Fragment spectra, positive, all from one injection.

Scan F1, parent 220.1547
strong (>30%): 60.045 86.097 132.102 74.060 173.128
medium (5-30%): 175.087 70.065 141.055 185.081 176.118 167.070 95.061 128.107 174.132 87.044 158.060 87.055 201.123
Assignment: Likely formula C10H21NO4 ([M+H]+, ion C10H22NO4+). Estimated probability 0.89. Eluted at 0.5 min.
Peaks:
m/z 60.045 C2H6NO+
m/z 70.065 C4H8N+
m/z 74.060 C3H8NO+
m/z 86.097 C5H12N+
m/z 87.044 C4H7O2+
m/z 128.107 C7H14NO+ (C3H8O3 lost)
m/z 132.102 C6H14NO2+ (C4H8O2 lost)

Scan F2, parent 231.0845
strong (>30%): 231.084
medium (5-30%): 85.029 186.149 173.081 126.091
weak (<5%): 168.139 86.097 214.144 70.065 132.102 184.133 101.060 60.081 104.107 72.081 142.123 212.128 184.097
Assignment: Fragments with one fitting formula: 85.029 C4H5O2+, 72.081 C4H10N+, 70.065 C4H8N+, 60.081 C3H10N+. Eluted at 0.6 min.

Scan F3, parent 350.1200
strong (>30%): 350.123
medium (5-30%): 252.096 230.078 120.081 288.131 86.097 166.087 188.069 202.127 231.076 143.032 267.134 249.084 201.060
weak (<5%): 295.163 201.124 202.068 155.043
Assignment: Likely formula C15H21NO7 ([M+Na]+, ion C15H21NNaO7+). This scan alone may not settle the call. Estimated probability 0.90. Eluted at 0.6 min.
Peaks:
m/z 86.097 C5H12N+
m/z 120.081 C8H10N+
m/z 143.032 C4H8NaO4+
m/z 166.087 C9H12NO2+
m/z 188.069 C9H11NNaO2+
m/z 202.068 C6H13NNaO5+
m/z 230.078 C11H13NNaO3+
m/z 350.123 C15H21NNaO7+ precursor

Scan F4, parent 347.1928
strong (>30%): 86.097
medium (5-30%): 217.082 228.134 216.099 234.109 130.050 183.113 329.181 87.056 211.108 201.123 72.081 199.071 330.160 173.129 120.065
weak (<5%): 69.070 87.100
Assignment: Tentatively Ile-Asn-Thr, CCC(C)C(N)C(=O)NC(CC(N)=O)C(=O)NC(C(=O)O)C(C)O or a related isomer (C14H26N4O6, [M+H]+). Class: Polypeptides. Estimated probability 0.52. Eluted at 0.5 min.
Possible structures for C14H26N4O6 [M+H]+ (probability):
Ile-Asn-Thr, CCC(C)C(N)C(=O)NC(CC(N)=O)C(=O)NC(C(=O)O)C(C)O, p=0.42
Leu-Asn-Thr, CC(C)CC(N)C(=O)NC(CC(N)=O)C(=O)NC(C(=O)O)C(C)O, p=0.07
other, p=0.51
Peaks:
m/z 69.070 C5H9+
m/z 72.081 C4H10N+
m/z 86.097 C5H12N+
m/z 87.056 C3H7N2O+
m/z 120.065 C4H10NO3+
m/z 130.050 C5H8NO3+
m/z 173.129 C8H17N2O2+
m/z 183.113 C9H15N2O2+
m/z 199.071 C8H11N2O4+
m/z 201.123 C9H17N2O3+
m/z 211.108 C10H15N2O3+
m/z 217.082 C8H13N2O5+
m/z 228.134 C10H18N3O3+
m/z 234.109 C8H16N3O5+
m/z 329.181 C14H25N4O5+ (H2O lost)

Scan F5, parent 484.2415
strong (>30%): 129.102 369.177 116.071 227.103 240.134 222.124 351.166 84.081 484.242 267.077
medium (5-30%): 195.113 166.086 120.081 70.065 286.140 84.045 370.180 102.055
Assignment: Likely formula C21H33N5O8 ([M+H]+, ion C21H34N5O8+). Estimated probability 0.84. Eluted at 0.6 min.
Possible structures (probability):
NCCCCC(NC(=O)C1CCC(=O)N1)C(=O)NC(CCC(=O)O)C(=O)N1CCCC1C(=O)O as [M+H]+ (in silico), p=0.07
NCCCCC(NC(=O)C(N)CCC(=O)O)C(=O)NC(CCC(=O)O)C(=O)N1CCCC1C(=O)O as [M+H-H2O]+ (in silico), p=0.05
other, p=0.88
Peaks:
m/z 70.065 C4H8N+
m/z 84.045 C4H6NO+
m/z 84.081 C5H10N+
m/z 102.055 C4H8NO2+
m/z 116.071 C5H10NO2+
m/z 120.081 C8H10N+
m/z 129.102 C6H13N2O+
m/z 166.086 C9H12NO2+
m/z 195.113 C10H15N2O2+
m/z 222.124 C11H16N3O2+
m/z 227.103 C10H15N2O4+
m/z 240.134 C11H18N3O3+
m/z 286.140 C12H20N3O5+
m/z 351.166 C16H23N4O5+
m/z 369.177 C16H25N4O6+
m/z 484.242 C21H34N5O8+ precursor

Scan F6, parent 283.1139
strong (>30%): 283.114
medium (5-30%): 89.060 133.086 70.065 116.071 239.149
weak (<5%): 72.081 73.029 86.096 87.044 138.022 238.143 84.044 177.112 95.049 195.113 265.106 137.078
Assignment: Formula candidates: C9H19N2O8+ 0.58. If right, neutral C9H18N2O8, [M+H]+. Assuming C9H19N2O8+: peaks explained: 177.112 C8H17O4+, 133.086 C6H13O3+, 116.071 C5H10NO2+, 95.049 C6H7O+, 89.060 C4H9O2+, 87.044 C4H7O2+, 86.096 C5H12N+, 84.044 C4H6NO+, 73.029 C3H5O2+, 72.081 C4H10N+, 70.065 C4H8N+. Eluted at 0.6 min.

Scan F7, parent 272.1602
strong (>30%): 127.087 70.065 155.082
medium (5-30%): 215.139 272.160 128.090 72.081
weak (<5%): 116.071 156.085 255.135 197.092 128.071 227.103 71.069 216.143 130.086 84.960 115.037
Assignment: Tentatively Gly-Pro-Val, CC(C)C(NC(=O)C1CCCN1C(=O)CN)C(=O)O or a related isomer (C12H21N3O4, [M+H]+). Class: Polypeptides. Estimated probability 0.68. Eluted at 0.5 min.
Possible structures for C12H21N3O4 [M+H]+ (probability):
Gly-Pro-Val, CC(C)C(NC(=O)C1CCCN1C(=O)CN)C(=O)O, p=0.68
other, p=0.32
Peaks:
m/z 70.065 C4H8N+
m/z 72.081 C4H10N+
m/z 116.071 C5H10NO2+
m/z 127.087 C6H11N2O+
m/z 155.082 C7H11N2O2+
m/z 215.139 C10H19N2O3+ (C2H3NO lost)
m/z 272.160 C12H22N3O4+ precursor

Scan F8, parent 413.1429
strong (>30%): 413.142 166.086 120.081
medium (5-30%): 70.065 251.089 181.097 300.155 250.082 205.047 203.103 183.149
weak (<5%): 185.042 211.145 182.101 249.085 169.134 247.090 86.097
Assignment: Ion formula probably C18H22N4NaO6+. Estimated probability 0.57. Eluted at 0.5 min.
Peaks:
m/z 70.065 C4H8N+
m/z 86.097 C5H12N+
m/z 120.081 C8H10N+
m/z 166.086 C9H12NO2+
m/z 169.134 C9H17N2O+
m/z 181.097 C9H13N2O2+
m/z 183.149 C10H19N2O+
m/z 203.103 C8H15N2O4+
m/z 205.047 C9H10NaO4+
m/z 247.090 C7H16N2NaO6+
m/z 250.082 C11H12N3O4+
m/z 413.142 C18H22N4NaO6+ precursor

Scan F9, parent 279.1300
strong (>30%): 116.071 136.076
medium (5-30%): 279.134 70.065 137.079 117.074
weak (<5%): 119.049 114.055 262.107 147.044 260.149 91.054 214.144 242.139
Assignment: Formula candidates: C9H19N4O6+ 0.86. If right, neutral C9H18N4O6, [M+H]+. Assuming C9H19N4O6+: fragment formulas: 136.076 C8H10NO+, 116.071 C5H10NO2+, 114.055 C5H8NO2+, 70.065 C4H8N+. Eluted at 0.6 min.

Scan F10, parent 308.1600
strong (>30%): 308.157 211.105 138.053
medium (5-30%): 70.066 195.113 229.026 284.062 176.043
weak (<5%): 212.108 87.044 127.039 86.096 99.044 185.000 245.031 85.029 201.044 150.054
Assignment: Likely formula C13H23N3O4 ([M+Na]+, ion C13H23N3NaO4+). Class: Carboxylic acids and derivatives. This ion alone may not settle the call. Estimated probability 0.88. Eluted at 0.6 min.
Peaks:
m/z 70.066 C4H8N+
m/z 86.096 C5H12N+
m/z 87.044 C4H7O2+
m/z 99.044 C5H7O2+
m/z 127.039 C6H7O3+
m/z 138.053 C5H9NNaO2+
m/z 176.043 C6H7N3NaO2+
m/z 195.113 C10H15N2O2+
m/z 211.105 C8H16N2NaO3+ (C5H7NO lost)
m/z 308.157 C13H23N3NaO4+ precursor

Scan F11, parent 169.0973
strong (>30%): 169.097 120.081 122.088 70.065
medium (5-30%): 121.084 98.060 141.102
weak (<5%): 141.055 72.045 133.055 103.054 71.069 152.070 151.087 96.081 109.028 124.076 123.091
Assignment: Likely formula C8H12N2O2 ([M+H]+, ion C8H13N2O2+). Eluted at 0.5 min.

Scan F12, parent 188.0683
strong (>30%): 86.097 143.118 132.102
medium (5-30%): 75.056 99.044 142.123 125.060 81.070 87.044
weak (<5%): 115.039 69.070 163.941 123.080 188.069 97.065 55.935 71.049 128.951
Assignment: Ion formula probably C9H11NNaO2+. Possibly formed in the source. Some main peaks are unassigned, so the spectrum may be mixed. Eluted at 0.6 min.

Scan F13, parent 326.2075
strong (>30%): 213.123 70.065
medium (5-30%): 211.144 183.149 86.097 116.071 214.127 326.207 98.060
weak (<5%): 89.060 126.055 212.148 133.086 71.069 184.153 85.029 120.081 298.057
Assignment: Tentatively Ile-Pro-Pro, CCC(C)C(N)C(=O)N1CCCC1C(=O)N1CCCC1C(=O)O or a related isomer (C16H27N3O4, [M+H]+). Class: Polypeptides. Estimated probability 0.56. Eluted at 0.6 min.
Possible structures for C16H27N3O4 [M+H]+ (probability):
Ile-Pro-Pro, CCC(C)C(N)C(=O)N1CCCC1C(=O)N1CCCC1C(=O)O, p=0.56
Leu-Pro-Pro, CC(C)CC(N)C(=O)N1CCCC1C(=O)N1CCCC1C(=O)O, p=0.13
other, p=0.31
Peaks:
m/z 70.065 C4H8N+
m/z 86.097 C5H12N+
m/z 98.060 C5H8NO+
m/z 116.071 C5H10NO2+
m/z 126.055 C6H8NO2+
m/z 183.149 C10H19N2O+
m/z 211.144 C11H19N2O2+
m/z 213.123 C10H17N2O3+
m/z 326.207 C16H28N3O4+ precursor

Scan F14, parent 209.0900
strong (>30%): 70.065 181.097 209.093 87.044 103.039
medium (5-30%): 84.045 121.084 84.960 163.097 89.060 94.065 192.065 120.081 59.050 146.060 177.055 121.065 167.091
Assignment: Likely formula C10H12N2O3 ([M+H]+, ion C10H13N2O3+). Estimated probability 0.77. Eluted at 0.6 min.
Peaks:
m/z 59.050 C3H7O+
m/z 70.065 C4H8N+
m/z 84.045 C4H6NO+
m/z 87.044 C4H7O2+
m/z 89.060 C4H9O2+
m/z 94.065 C6H8N+
m/z 103.039 C4H7O3+
m/z 120.081 C8H10N+ (C2H3NO3 lost)
m/z 121.065 C8H9O+ (C2H4N2O2 lost)
m/z 146.060 C9H8NO+ (CH5NO2 lost)
m/z 181.097 C9H13N2O2+ (CO lost)
m/z 192.065 C10H10NO3+ (NH3 lost)
m/z 209.093 C10H13N2O3+ precursor

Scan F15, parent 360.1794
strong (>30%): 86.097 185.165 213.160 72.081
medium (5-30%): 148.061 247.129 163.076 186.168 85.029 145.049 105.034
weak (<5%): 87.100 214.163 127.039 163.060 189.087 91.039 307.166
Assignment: Ion formula probably C20H26NO5+. Class: Benzene and substituted derivatives. This scan alone may not settle the call. Estimated probability 0.85. Eluted at 0.7 min.
Peaks:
m/z 85.029 C4H5O2+
m/z 91.039 C3H7O3+
m/z 105.034 C7H5O+
m/z 127.039 C6H7O3+
m/z 145.049 C6H9O4+
m/z 163.060 C6H11O5+
m/z 163.076 C10H11O2+

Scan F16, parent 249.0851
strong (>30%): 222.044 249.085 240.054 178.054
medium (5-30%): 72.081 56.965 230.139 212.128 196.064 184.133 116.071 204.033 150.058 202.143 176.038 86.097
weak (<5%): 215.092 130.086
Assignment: Ion formula C10H14N2NaO4+; adduct and structure open. This ion alone may not settle the call. Some main peaks are unassigned, so the spectrum may be mixed. Eluted at 0.6 min.

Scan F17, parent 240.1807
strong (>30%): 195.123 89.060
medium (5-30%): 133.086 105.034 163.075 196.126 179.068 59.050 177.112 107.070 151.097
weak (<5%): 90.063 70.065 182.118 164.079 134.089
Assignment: [M+NH4]+ of C10H22O5, probably 3,6,9,12-Tetraoxatetradecan-1-ol, CCOCCOCCOCCOCCO. Class: Organooxygen compounds. Estimated probability 0.71. Eluted at 0.6 min.
Possible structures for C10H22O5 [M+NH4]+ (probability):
3,6,9,12-Tetraoxatetradecan-1-ol, CCOCCOCCOCCOCCO, p=0.71
other, p=0.29
Peaks:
m/z 59.050 C3H7O+
m/z 89.060 C4H9O2+
m/z 107.070 C4H11O3+ (piece *OCCOCCO)
m/z 151.097 C6H15O4+ (piece *OCCOCCOCCO)
m/z 177.112 C8H17O4+ (C2H9NO lost)
m/z 195.123 C8H19O5+ (C2H7N lost)

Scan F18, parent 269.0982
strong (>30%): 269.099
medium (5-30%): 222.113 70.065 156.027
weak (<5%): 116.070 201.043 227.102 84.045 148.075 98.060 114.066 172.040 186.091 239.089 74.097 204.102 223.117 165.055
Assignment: Unassigned. Eluted at 0.6 min.

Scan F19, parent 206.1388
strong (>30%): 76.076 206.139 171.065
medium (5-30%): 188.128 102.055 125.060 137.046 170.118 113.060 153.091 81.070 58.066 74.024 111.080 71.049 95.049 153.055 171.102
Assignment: Likely Dexpanthenol, CC(C)(CO)C(O)C(=O)NCCCO or a close isomer (C9H19NO4, [M+H]+). Estimated probability 0.75. Eluted at 0.7 min.
Possible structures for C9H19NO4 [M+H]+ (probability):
Dexpanthenol, CC(C)(CO)C(O)C(=O)NCCCO, p=0.35
CC(C)(CO)C(O)C(=O)OCCCN (in silico), p=0.03
other, p=0.62
Peaks:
m/z 58.066 C3H8N+
m/z 71.049 C4H7O+
m/z 74.024 C2H4NO2+
m/z 76.076 C3H10NO+
m/z 81.070 C6H9+
m/z 95.049 C6H7O+
m/z 102.055 C4H8NO2+
m/z 111.080 C7H11O+ (C2H9NO3 lost)
m/z 113.060 C6H9O2+ (C3H11NO2 lost)
m/z 125.060 C7H9O2+ (C2H11NO2 lost)
m/z 153.091 C9H13O2+ (2 H2O + NH3 lost)
m/z 170.118 C9H16NO2+ (2 H2O lost)
m/z 171.102 C9H15O3+ (H2O + NH3 lost)
m/z 188.128 C9H18NO3+ (H2O lost)
m/z 206.139 C9H20NO4+ precursor

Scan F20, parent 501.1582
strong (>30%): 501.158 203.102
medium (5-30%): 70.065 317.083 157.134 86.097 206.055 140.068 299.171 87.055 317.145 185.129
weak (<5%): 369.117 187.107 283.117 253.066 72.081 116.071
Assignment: Fragments with one fitting formula: 116.071 C5H10NO2+, 87.055 C3H7N2O+, 86.097 C5H12N+, 72.081 C4H10N+, 70.065 C4H8N+. Eluted at 0.6 min.

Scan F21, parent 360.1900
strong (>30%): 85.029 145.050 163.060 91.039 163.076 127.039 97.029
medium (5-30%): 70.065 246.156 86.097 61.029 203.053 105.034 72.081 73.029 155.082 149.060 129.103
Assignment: Fragments with one fitting formula: 129.103 C6H13N2O+, 91.039 C3H7O3+, 86.097 C5H12N+, 85.029 C4H5O2+, 73.029 C3H5O2+, 72.081 C4H10N+, 70.065 C4H8N+, 61.029 C2H5O2+. Eluted at 0.5 min.

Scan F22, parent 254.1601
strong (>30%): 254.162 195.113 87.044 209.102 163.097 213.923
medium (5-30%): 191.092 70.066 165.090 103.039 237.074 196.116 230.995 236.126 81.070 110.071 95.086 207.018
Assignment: Ion formula probably C10H24NO6+. This scan alone may not settle the call. Estimated probability 0.83. Eluted at 0.6 min.
Peaks:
m/z 81.070 C6H9+
m/z 87.044 C4H7O2+
m/z 95.086 C7H11+
m/z 103.039 C4H7O3+
m/z 163.097 C7H15O4+ (C3H9NO2 lost)
m/z 191.092 C8H15O5+ (C2H9NO lost)
m/z 209.102 C8H17O6+ (C2H7N lost)
m/z 254.162 C10H24NO6+ precursor

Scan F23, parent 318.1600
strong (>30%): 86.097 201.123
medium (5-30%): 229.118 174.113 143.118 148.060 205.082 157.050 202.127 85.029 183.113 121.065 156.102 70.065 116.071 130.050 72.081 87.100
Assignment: Fragments with one fitting formula: 130.050 C5H8NO3+, 116.071 C5H10NO2+, 86.097 C5H12N+, 85.029 C4H5O2+, 72.081 C4H10N+, 70.065 C4H8N+. Eluted at 0.6 min.

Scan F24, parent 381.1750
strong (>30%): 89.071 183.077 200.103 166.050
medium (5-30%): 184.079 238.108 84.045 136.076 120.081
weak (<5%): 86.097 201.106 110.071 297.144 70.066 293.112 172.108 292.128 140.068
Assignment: Tentatively Ala-Gln-Tyr, CC(N)C(=O)NC(CCC(N)=O)C(=O)NC(Cc1ccc(O)cc1)C(=O)O or a related isomer (C17H24N4O6, [M+H]+). Class: Polypeptides. Estimated probability 0.65. Eluted at 0.6 min.
Possible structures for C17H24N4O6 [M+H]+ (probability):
Ala-Gln-Tyr, CC(N)C(=O)NC(CCC(N)=O)C(=O)NC(Cc1ccc(O)cc1)C(=O)O, p=0.65
other, p=0.35
Peaks:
m/z 70.066 C4H8N+
m/z 84.045 C4H6NO+
m/z 86.097 C5H12N+
m/z 89.071 C3H9N2O+
m/z 110.071 C5H8N3+
m/z 120.081 C8H10N+
m/z 136.076 C8H10NO+
m/z 166.050 C8H8NO3+
m/z 183.077 C8H11N2O3+
m/z 200.103 C8H14N3O3+
m/z 238.108 C12H16NO4+
m/z 293.112 C14H17N2O5+ (C3H8N2O lost)
m/z 297.144 C14H21N2O5+ (C3H4N2O lost)

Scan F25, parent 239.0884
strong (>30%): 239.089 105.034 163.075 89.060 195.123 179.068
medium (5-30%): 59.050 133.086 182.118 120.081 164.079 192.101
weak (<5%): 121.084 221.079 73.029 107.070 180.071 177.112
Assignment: Precursor loses C2H4O2 to 179.068. Fragments with one fitting formula: 107.070 C4H11O3+, 89.060 C4H9O2+, 73.029 C3H5O2+, 59.050 C3H7O+. Eluted at 0.7 min.

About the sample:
Organism: Homo sapiens
Mass spectrometer: Q Exactive
Extract: ethanol-water (9:1)
Time: day 6
Method: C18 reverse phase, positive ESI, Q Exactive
Material: oral cavity swab
